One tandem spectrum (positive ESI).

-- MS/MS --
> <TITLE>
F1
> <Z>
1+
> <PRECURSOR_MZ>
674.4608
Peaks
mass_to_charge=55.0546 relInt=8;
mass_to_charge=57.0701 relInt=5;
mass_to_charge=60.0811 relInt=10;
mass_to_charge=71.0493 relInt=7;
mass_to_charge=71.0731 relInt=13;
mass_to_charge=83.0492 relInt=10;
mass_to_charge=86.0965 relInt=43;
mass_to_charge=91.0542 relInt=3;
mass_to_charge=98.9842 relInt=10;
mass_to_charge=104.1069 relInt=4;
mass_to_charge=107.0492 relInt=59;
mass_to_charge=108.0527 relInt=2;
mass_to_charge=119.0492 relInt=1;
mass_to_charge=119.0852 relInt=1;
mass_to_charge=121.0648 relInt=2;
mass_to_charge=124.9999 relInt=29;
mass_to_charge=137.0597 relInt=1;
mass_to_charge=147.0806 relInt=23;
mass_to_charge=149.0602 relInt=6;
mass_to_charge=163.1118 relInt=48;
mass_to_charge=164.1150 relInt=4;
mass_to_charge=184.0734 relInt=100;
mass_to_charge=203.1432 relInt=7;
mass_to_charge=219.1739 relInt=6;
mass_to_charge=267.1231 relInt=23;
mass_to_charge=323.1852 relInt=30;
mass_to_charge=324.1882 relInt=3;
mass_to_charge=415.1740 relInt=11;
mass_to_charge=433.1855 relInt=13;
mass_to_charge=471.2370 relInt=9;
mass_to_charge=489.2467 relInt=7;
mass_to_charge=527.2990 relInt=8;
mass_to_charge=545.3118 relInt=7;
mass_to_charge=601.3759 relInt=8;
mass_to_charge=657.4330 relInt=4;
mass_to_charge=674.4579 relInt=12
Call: Low-mass fragments fit 107.0492 C7H7O+, 86.0965 C5H12N+, 83.0492 C5H7O+, 71.0493 C4H7O+, 60.0811 C3H10N+, 57.0701 C4H9+, 55.0546 C4H7+. RT 884 s.

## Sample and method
Organism: Homo sapiens
Instrument: Q Exactive
Material: plasma
Clinical group: first episode psychosis
Project: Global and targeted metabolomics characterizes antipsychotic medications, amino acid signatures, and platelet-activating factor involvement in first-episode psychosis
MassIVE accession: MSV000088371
